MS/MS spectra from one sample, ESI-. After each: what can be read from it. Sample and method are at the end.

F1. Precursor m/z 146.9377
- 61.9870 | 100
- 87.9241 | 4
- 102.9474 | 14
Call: Reads as inorganic or metal-containing ion. A better scan would help confirm this. (p = 0.72) The spectrum may be mixed. It comes off at 39 s. Energy setting: 30.

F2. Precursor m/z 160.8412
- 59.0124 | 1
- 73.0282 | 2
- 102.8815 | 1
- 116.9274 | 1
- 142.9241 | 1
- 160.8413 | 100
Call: Reads as inorganic or metal-containing ion. A better scan would help confirm this. (p = 0.77). It comes off at 40 s. Energy setting: 30.

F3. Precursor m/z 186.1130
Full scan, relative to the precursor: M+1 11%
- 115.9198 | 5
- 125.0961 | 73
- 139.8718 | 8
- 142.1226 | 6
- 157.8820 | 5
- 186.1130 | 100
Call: Tentatively 9-amino-9-oxononanoic acid, NC(=O)CCCCCCCC(=O)O (C9H17NO3, [M-H]-). (p = 0.59). It comes off at 40 s. Energy setting: 30.
Possible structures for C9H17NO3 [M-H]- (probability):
  0.59 9-amino-9-oxononanoic acid, NC(=O)CCCCCCCC(=O)O
  0.04 3-(2-amino-2-oxoethyl)-5-methylhexanoic acid, CC(C)CC(CC(N)=O)CC(=O)O
  0.37 not listed

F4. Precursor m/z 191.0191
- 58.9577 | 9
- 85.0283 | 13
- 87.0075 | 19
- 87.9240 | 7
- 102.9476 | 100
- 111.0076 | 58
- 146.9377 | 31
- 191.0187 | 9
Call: Composition C6H7O7-; not identified further. Much of the strong signal is not assigned to this ion. The spectrum may be mixed. It comes off at 40 s. Energy setting: 30.

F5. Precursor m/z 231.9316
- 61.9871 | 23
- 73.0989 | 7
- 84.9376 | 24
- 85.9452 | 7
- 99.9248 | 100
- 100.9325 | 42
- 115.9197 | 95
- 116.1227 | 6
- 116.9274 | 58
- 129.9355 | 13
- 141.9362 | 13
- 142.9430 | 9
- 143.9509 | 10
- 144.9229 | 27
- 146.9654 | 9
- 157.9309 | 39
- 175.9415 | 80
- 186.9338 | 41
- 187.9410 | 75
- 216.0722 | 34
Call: Reads as inorganic or metal-containing ion. (p = 0.80). It comes off at 40 s. Energy setting: 30.

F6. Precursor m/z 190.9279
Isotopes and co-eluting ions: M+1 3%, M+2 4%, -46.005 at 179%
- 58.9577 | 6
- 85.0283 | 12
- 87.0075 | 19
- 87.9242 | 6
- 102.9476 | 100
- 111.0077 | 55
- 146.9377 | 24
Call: Reads as inorganic or metal-containing ion. (p = 0.80). It comes off at 41 s. Energy setting: 30.

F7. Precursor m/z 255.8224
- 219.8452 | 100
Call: Reads as inorganic or metal-containing ion. A better scan would help confirm this. (p = 0.78). It comes off at 41 s. Energy setting: 30.

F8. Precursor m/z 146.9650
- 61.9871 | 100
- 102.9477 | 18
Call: Reads as inorganic or metal-containing ion. A better scan would help confirm this. (p = 0.69). It comes off at 42 s. Energy setting: 30.

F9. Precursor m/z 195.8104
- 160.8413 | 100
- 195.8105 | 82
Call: Reads as inorganic or metal-containing ion. (p = 0.80). It comes off at 42 s. Energy setting: 30.

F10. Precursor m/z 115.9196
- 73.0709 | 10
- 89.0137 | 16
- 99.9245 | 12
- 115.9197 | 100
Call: Reads as inorganic or metal-containing ion. A better scan would help confirm this. (p = 0.77). It comes off at 42 s. Energy setting: 30.

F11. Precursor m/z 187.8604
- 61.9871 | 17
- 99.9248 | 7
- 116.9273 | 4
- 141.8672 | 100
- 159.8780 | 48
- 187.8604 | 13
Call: Reads as inorganic or metal-containing ion. (p = 0.80). It comes off at 42 s. Energy setting: 30.

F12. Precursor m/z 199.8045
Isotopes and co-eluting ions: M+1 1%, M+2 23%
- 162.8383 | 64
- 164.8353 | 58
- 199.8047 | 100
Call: Reads as inorganic or metal-containing ion. A better scan would help confirm this. (p = 0.78). It comes off at 43 s. Energy setting: 30.

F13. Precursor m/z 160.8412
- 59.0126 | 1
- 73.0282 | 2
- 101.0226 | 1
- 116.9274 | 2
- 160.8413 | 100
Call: Reads as inorganic or metal-containing ion. A better scan would help confirm this. (p = 0.75). It comes off at 43 s. Energy setting: 30.

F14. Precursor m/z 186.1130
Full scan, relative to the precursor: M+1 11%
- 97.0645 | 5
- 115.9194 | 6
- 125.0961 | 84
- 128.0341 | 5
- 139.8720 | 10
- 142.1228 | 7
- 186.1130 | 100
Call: Tentatively 9-amino-9-oxononanoic acid, NC(=O)CCCCCCCC(=O)O (C9H17NO3, [M-H]-). (p = 0.59). It comes off at 43 s. Energy setting: 30.
Possible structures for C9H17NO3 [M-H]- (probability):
  0.59 9-amino-9-oxononanoic acid, NC(=O)CCCCCCCC(=O)O
  0.04 3-(2-amino-2-oxoethyl)-5-methylhexanoic acid, CC(C)CC(CC(N)=O)CC(=O)O
  0.37 not listed

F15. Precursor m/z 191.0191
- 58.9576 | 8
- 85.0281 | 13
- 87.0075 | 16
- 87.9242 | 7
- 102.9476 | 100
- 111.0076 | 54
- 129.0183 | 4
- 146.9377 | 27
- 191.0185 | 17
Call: Composition C6H7O7-; not identified further. Much of the strong signal is not assigned to this ion. The spectrum may be mixed. It comes off at 43 s. Energy setting: 30.

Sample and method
Source: Arabidopsis thaliana
Instrument: Thermo Q Exactive HF hybrid Orbitrap
Run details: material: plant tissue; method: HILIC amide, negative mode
Title: Arabidopsis Nit1 knockout metabolomics
